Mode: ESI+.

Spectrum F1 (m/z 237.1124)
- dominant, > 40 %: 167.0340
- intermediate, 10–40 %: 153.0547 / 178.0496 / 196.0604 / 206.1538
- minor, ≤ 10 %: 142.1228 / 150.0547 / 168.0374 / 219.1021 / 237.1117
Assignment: Ion formula probably C13H17O4+. Estimated probability 0.63. Observed at 3.3 min.
Annotated peaks: 237.1117 C13H17O4+ (precursor) | 219.1021 C13H15O3+ (loss of H2O) | 167.0340 C8H7O4+ (loss of C5H10) | 153.0547 C8H9O3+ (loss of C5H8O)

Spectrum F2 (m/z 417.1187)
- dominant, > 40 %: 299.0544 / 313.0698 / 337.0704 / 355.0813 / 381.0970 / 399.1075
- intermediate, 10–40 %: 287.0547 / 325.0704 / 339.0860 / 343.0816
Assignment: Tentatively CC1OC(c2c(O)cc(O)c3c(=O)cc(-c4ccc(O)c(O)c4)oc23)CC(O)C1O or a related isomer (C21H20O9, [M+H]+). Likely class: Flavonoids. Estimated probability 0.51. Observed at 3.4 min.
Possible structures for C21H20O9 [M+H]+ (probability): CC1OC(c2c(O)cc(O)c3c(=O)cc(-c4ccc(O)c(O)c4)oc23)CC(O)C1O (0.13) | CC1OC(c2c(O)cc3oc(-c4ccc(O)c(O)c4)cc(=O)c3c2O)CC(O)C1O (0.04) | something else (0.83)
Annotated peaks: 399.1075 C21H19O8+ (loss of H2O) | 381.0970 C21H17O7+ (loss of 2 H2O) | 355.0813 C19H15O7+ (loss of C2H6O2) | 343.0816 C18H15O7+ (loss of C3H6O2) | 339.0860 C19H15O6+ (loss of C2H6O3) | 337.0704 C19H13O6+ (loss of C2H8O3) | 325.0704 C18H13O6+ (loss of C3H8O3) | 313.0698 C17H13O6+ (loss of C4H8O3) | 299.0544 C16H11O6+ (loss of C5H10O3) | 287.0547 C15H11O6+ (loss of C6H10O3)

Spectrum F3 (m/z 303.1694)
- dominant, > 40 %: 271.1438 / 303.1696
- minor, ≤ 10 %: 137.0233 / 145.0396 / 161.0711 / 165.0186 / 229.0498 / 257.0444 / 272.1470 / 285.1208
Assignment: Mass differences fit CH4O to 271.1438. Ranked ion formulas (unconfirmed): C17H23N2O3+ (53% of fragment height). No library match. Observed at 3.4 min.

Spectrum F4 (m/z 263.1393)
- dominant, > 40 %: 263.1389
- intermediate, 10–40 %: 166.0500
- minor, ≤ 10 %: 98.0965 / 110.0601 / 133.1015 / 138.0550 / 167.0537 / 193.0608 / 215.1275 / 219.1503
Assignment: Ion formula probably C14H19N2O3+. This scan alone may not settle the call. Estimated probability 0.76. Observed at 3.4 min.
Possible structures for C14H18N2O3 [M+H]+ (probability): Methohexital, C=CCC1(C(C)C#CCC)C(=O)NC(=O)N(C)C1=O (0.35) | something else (0.65)
Annotated peaks: 263.1389 C14H19N2O3+ (precursor) | 219.1503 C13H19N2O+ (loss of CO2) | 193.0608 C9H9N2O3+ (loss of C5H10) | 166.0500 C8H8NO3+ (loss of C6H11N) | 138.0550 C7H8NO2+ (loss of C7H11NO) | 133.1015 C10H13+ (loss of C4H6N2O3) | 110.0601 C6H8NO+ (loss of C8H11NO2) | 98.0965 C6H12N+ (loss of C8H7NO3)

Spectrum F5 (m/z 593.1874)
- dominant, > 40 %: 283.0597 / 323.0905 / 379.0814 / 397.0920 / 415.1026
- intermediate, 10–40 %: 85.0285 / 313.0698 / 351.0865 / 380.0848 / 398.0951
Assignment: Ion C28H33O14+, likely [M+H]+ of C28H32O14; structure open. Estimated probability 0.98. Observed at 3.4 min.
Annotated peaks: 415.1026 C21H19O9+ (loss of C7H14O5) | 397.0920 C21H17O8+ (loss of C7H16O6) | 351.0865 C20H15O6+ | 323.0905 C19H15O5+ | 313.0698 C17H13O6+ | 283.0597 C16H11O5+ | 85.0285 C4H5O2+

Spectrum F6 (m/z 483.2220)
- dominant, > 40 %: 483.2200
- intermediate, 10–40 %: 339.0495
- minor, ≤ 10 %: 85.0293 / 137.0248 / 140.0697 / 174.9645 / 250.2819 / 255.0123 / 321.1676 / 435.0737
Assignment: Mass differences fit C6H10O5 to 321.1676. Low-mass fragments fit 85.0293 C4H5O2+. No formula scored well. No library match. Observed at 3.4 min.

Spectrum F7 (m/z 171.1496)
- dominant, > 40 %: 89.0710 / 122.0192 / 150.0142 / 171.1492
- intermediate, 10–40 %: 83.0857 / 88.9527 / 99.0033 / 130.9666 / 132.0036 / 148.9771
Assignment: Ion formula probably C9H19N2O+. The call may need more than this one scan. Much of the strong signal is not assigned to this ion. Observed at 3.4 min.

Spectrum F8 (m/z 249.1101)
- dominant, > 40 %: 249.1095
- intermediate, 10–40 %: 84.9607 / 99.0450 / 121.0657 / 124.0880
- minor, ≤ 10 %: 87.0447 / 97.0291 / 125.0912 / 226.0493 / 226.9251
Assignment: Ion formula probably C12H18NaO4+. This scan alone may not settle the call. Estimated probability 0.81. Observed at 3.4 min.
Annotated peaks: 249.1095 C12H18NaO4+ (precursor) | 121.0657 C8H9O+ (loss of C4H9NaO3) | 99.0450 C5H7O2+ (loss of C7H11NaO2) | 97.0291 C5H5O2+ (loss of C7H13NaO2) | 87.0447 C4H7O2+ (loss of C8H11NaO2)

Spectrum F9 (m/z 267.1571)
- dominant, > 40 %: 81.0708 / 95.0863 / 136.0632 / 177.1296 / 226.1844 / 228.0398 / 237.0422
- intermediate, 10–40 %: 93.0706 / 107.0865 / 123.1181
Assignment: Low-mass fragments fit 95.0863 C7H11+, 81.0708 C6H9+. No formula scored well. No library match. Observed at 3.4 min.

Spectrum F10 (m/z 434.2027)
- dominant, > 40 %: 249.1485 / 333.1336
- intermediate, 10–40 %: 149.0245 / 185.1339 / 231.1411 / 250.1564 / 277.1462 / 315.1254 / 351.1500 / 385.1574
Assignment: Ion formula probably C19H32NO10+. This scan alone may not settle the call. Estimated probability 0.73. Observed at 3.4 min.
Annotated peaks: 333.1336 C18H21O6+ (loss of CH11NO4) | 250.1564 C15H22O3+• | 249.1485 C15H21O3+ (loss of C4H11NO7)

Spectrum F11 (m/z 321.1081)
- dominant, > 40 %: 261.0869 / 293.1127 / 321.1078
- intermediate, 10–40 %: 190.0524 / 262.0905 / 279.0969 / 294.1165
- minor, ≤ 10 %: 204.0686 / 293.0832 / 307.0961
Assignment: Ion C15H17N2O6+, likely [M+H]+ of C15H16N2O6; structure open. Estimated probability 0.74. Observed at 3.4 min.
Annotated peaks: 321.1078 C15H17N2O6+ (precursor) | 293.1127 C14H17N2O5+ (loss of CO) | 279.0969 C13H15N2O5+ (loss of C2H2O) | 261.0869 C13H13N2O4+ (loss of C2H4O2)

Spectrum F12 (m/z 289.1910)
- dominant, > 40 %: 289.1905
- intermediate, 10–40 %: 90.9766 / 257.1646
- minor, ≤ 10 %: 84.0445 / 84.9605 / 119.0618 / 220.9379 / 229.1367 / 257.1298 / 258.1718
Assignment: Ion formula probably C17H25N2O2+. This scan alone may not settle the call. Observed at 3.4 min.

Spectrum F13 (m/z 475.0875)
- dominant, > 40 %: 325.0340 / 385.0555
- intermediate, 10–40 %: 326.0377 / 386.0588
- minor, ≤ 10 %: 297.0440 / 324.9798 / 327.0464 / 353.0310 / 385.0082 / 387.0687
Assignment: Ion C22H19O12+, likely [M+H]+ of C22H18O12; structure open. Estimated probability 0.85. Observed at 3.4 min.
Annotated peaks: 385.0555 C19H13O9+ (loss of C3H6O3) | 325.0340 C17H9O7+ (loss of C5H10O5)

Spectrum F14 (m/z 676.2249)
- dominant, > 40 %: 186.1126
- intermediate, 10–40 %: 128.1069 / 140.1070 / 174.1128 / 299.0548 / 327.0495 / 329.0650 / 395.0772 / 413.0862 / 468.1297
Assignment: Ion formula probably C32H38NO15+. Estimated probability 0.56. Observed at 3.4 min.
Annotated peaks: 468.1297 C24H22NO9+ | 413.0862 C21H17O9+ | 395.0772 C21H15O8+ | 329.0650 C17H13O7+ | 327.0495 C17H11O7+ | 299.0548 C16H11O6+ | 186.1126 C9H16NO3+ | 174.1128 C8H16NO3+ | 140.1070 C8H14NO+ | 128.1069 C7H14NO+

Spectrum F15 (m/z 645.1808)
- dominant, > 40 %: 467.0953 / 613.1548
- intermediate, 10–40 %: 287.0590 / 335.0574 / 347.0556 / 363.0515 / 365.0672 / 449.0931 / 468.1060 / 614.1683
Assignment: Ion C29H34NaO15+, likely [M+Na]+ of C29H34O15; structure open. Estimated probability 0.77. Observed at 3.4 min.
Annotated peaks: 613.1548 C28H30NaO14+ (loss of CH4O) | 467.0953 C22H20NaO10+ (loss of C7H14O5) | 449.0931 C17H21O14+ (loss of C12H13NaO) | 363.0515 C11H16NaO12+ | 347.0556 C20H11O6+ | 335.0574 C10H16NaO11+

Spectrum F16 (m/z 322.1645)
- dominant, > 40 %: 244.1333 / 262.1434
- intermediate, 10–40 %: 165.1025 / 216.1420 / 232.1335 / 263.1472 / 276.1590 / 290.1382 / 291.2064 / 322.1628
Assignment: Ion C17H24NO5+, likely [M+H]+ of C17H23NO5; structure open. Estimated probability 0.84. Observed at 3.5 min.
Annotated peaks: 322.1628 C17H24NO5+ (precursor) | 290.1382 C16H20NO4+ (loss of CH4O) | 276.1590 C16H22NO3+ (loss of CH2O2) | 262.1434 C15H20NO3+ (loss of C2H4O2) | 244.1333 C15H18NO2+ (loss of C2H6O3) | 232.1335 C14H18NO2+ (loss of C3H6O3)

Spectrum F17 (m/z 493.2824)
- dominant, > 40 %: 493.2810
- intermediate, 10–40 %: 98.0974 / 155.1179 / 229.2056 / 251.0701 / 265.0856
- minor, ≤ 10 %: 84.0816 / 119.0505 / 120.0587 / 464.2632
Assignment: Tentatively O=C1CC2NCCCNCCCCN(CCCN1)C(=O)C1c3c(cccc32)OC1c1ccc(O)cc1 or a related isomer (C28H36N4O4, [M+H]+). Estimated probability 0.50. Observed at 3.5 min.
Possible structures for C28H36N4O4 [M+H]+ (probability): O=C1C2c3cc(ccc3OC2c2ccc(O)cc2)C2CC(O)=NCCCN1CCCCNCCCN2 (0.27) | O=C1CC2NCCCNCCCCN(CCCN1)C(=O)C=Cc1ccc(O)c(c1)Oc1ccc2cc1 (0.15) | O=C1CC2NCCCNCCCCN(CCCN1)C(=O)C1c3c(cccc32)OC1c1ccc(O)cc1 (0.14) | something else (0.44)
Annotated peaks: 493.2810 C28H37N4O4+ (precursor) | 265.0856 C17H13O3+ | 251.0701 C16H11O3+ | 155.1179 C8H15N2O+ | 84.0816 C5H10N+

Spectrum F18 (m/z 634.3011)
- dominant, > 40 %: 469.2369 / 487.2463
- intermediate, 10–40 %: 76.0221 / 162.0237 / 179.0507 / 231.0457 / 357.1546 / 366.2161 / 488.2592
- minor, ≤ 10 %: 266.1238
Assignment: Ion C28H48N3O11S+, likely [M+H]+ of C28H47N3O11S; structure open. Likely class: Carboxylic acids and derivatives. Estimated probability 0.75. Observed at 3.5 min.
Annotated peaks: 366.2161 C19H30N2O5+• | 357.1546 C17H25O8+ | 266.1238 C10H20NO7+ | 231.0457 C4H11N2O9+ | 179.0507 C8H9N3S+• | 162.0237 C8H6N2S+• | 76.0221 C2H6NS+

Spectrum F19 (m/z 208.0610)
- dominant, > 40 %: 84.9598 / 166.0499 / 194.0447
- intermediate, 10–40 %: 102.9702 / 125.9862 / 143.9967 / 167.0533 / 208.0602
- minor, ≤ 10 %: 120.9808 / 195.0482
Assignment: Likely calcium adduct ion: CaC4H14N3O4+. Estimated probability 0.65. Observed at 3.5 min.

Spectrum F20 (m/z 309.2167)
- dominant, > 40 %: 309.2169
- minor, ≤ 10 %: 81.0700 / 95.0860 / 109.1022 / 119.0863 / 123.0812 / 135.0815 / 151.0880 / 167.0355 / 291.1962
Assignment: Ion formula probably C17H29N2O3+. Observed at 3.5 min.

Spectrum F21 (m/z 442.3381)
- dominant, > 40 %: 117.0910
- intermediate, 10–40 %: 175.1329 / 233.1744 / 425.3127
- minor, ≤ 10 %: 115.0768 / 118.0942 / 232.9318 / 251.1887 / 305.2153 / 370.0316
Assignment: [M+NH4]+ of C21H44O8, probably PPG (7), CC(O)COC(C)COC(C)COC(C)COC(C)COC(C)COC(C)CO. Likely class: Organooxygen compounds. Estimated probability 0.74. Observed at 3.5 min.
Possible structures for C21H44O8 [M+NH4]+ (probability): PPG (7), CC(O)COC(C)COC(C)COC(C)COC(C)COC(C)COC(C)CO (0.74) | CC(O)COCC(C)OCC(C)OCC(C)OCC(C)OCC(C)OCC(C)O (0.04) | something else (0.22)
Annotated peaks: 425.3127 C21H45O8+ (loss of NH3) | 233.1744 C12H25O4+ | 175.1329 C9H19O3+ | 117.0910 C6H13O2+

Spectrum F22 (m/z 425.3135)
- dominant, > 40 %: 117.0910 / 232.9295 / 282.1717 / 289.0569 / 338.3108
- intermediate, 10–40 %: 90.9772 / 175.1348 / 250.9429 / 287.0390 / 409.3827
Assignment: Ion formula probably C21H45O8+. This scan alone may not settle the call. Much of the strong signal is not assigned to this ion. Observed at 3.5 min.

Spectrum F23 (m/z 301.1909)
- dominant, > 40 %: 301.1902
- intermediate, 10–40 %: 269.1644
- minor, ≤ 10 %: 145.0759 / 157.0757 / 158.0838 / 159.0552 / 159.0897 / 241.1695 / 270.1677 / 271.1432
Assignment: Ion formula probably C18H25N2O2+. Estimated probability 0.57. Observed at 3.5 min.
Annotated peaks: 301.1902 C18H25N2O2+ (precursor) | 271.1432 C16H19N2O2+ (loss of C2H6) | 269.1644 C17H21N2O+ (loss of CH4O) | 159.0552 C9H7N2O+ (loss of C9H18O) | 158.0838 C10H10N2+• | 157.0757 C10H9N2+ (loss of C8H16O2)

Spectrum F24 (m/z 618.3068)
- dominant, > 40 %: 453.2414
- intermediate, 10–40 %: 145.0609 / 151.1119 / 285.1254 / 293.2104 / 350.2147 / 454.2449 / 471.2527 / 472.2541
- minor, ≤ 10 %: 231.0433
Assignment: Ion formula probably C28H48N3O10S+. This scan alone may not settle the call. Estimated probability 0.65. Observed at 3.5 min.
Annotated peaks: 471.2527 C23H39N2O6S+ (loss of C5H9NO4) | 453.2414 C23H37N2O5S+ (loss of C5H11NO5) | 350.2147 C20H32NO2S+ | 293.2104 C18H29O3+ | 285.1254 C13H21N2O3S+ | 151.1119 C10H15O+ | 145.0609 C5H9N2O3+

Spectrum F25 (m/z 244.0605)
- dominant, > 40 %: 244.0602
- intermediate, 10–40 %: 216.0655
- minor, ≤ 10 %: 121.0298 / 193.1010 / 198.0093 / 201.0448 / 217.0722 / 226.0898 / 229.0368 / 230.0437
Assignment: Ion C13H10NO4+, likely [M+H]+ of C13H9NO4; structure open. Estimated probability 0.73. Observed at 3.6 min.
Annotated peaks: 244.0602 C13H10NO4+ (precursor) | 230.0437 C12H8NO4+ (loss of CH2) | 229.0368 C12H7NO4+• | 216.0655 C12H10NO3+ (loss of CO)

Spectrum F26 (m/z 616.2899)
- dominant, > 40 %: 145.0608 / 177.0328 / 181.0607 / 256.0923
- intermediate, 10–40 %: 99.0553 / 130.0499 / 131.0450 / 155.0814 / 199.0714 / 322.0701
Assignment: Low-mass fragments fit 145.0608 C5H9N2O3+, 130.0499 C5H8NO3+, 99.0553 C4H7N2O+. No formula scored well. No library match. Observed at 3.6 min.

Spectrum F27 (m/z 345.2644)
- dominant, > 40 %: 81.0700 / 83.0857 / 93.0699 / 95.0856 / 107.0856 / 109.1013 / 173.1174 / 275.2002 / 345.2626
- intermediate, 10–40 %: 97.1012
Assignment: Ion formula probably C19H37O5+. Estimated probability 0.72. Observed at 3.6 min.
Annotated peaks: 345.2626 C19H37O5+ (precursor) | 275.2002 C18H27O2+ (loss of CH10O3) | 173.1174 C9H17O3+ (loss of C10H20O2) | 109.1013 C8H13+ | 107.0856 C8H11+ | 97.1012 C7H13+ | 95.0856 C7H11+ | 93.0699 C7H9+ | 83.0857 C6H11+ | 81.0700 C6H9+

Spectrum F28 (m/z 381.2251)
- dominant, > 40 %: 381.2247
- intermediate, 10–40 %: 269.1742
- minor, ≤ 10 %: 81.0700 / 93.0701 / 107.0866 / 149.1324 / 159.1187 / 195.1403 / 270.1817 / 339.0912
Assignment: Ion formula probably C21H33O6+. This scan alone may not settle the call. Estimated probability 0.57. Observed at 3.6 min.
Annotated peaks: 381.2247 C21H33O6+ (precursor) | 269.1742 C15H25O4+ (loss of C6H8O2) | 149.1324 C11H17+ | 93.0701 C7H9+ | 81.0700 C6H9+

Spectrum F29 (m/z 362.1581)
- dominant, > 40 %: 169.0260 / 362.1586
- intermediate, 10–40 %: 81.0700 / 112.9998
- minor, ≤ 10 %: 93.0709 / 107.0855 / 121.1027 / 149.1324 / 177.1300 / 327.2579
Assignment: Low-mass fragments fit 149.1324 C11H17+, 107.0855 C8H11+, 81.0700 C6H9+. No formula scored well. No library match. Observed at 3.6 min.

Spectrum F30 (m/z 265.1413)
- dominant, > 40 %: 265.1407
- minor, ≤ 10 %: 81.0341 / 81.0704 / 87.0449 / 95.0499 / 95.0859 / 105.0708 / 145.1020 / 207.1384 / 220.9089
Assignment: Ion C13H22NaO4+, likely [M+Na]+ of C13H22O4; structure open. This ion alone may not settle the call. Estimated probability 0.89. Observed at 3.6 min.
Annotated peaks: 265.1407 C13H22NaO4+ (precursor) | 207.1384 C13H19O2+ (loss of H3NaO2) | 145.1020 C11H13+ (loss of C2H9NaO4) | 105.0708 C8H9+ (loss of C5H13NaO4) | 95.0859 C7H11+ (loss of C6H11NaO4) | 95.0499 C6H7O+ (loss of C7H15NaO3) | 87.0449 C4H7O2+ (loss of C9H15NaO2) | 81.0704 C6H9+ (loss of C7H13NaO4) | 81.0341 C5H5O+ (loss of C8H17NaO3)

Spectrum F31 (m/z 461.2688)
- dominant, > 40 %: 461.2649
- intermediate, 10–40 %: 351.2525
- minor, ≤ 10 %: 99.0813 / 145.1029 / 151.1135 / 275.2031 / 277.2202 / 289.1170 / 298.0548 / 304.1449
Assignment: No formula scored well. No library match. Observed at 3.6 min.

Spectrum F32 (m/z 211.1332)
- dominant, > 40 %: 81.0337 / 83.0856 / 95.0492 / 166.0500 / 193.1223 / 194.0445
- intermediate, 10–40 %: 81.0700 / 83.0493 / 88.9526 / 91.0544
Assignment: Tentatively 2-furan-octanoic acid, O=C(O)CCCCCCCc1ccco1 (C12H18O3, [M+H]+). Estimated probability 0.52. Observed at 3.6 min.
Possible structures for C12H18O3 [M+H]+ (probability): 2-furan-octanoic acid, O=C(O)CCCCCCCc1ccco1 (0.52) | something else (0.48)
Annotated peaks: 193.1223 C12H17O2+ (loss of H2O) | 95.0492 C6H7O+ (loss of C6H12O2) | 91.0544 C7H7+ (loss of C5H12O3) | 83.0856 C6H11+ (loss of C6H8O3) | 83.0493 C5H7O+ (loss of C7H12O2) | 81.0700 C6H9+ (loss of C6H10O3) | 81.0337 C5H5O+ (loss of C7H14O2)

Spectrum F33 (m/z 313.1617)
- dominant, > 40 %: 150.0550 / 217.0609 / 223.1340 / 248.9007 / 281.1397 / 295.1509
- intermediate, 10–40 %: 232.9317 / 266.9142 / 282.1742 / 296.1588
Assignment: Mass differences fit H2O to 295.1509. No formula scored well. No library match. Observed at 3.6 min.

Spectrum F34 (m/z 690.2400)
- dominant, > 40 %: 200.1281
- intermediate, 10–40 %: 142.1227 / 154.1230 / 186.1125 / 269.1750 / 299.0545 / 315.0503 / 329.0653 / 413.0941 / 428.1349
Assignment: Low-mass fragments fit 154.1230 C9H16NO+, 142.1227 C8H16NO+. No formula scored well. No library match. Observed at 3.6 min.

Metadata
Organism: Zea mays with Bacillus subtilis
Instrument: Q-Exactive
Preparation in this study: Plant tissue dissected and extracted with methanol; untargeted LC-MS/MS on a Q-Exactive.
Material: corn plant tissue
Treatment: Bacillus subtilis inoculation
Extract: methanol
Study: Corn-Bacillus Interaction V
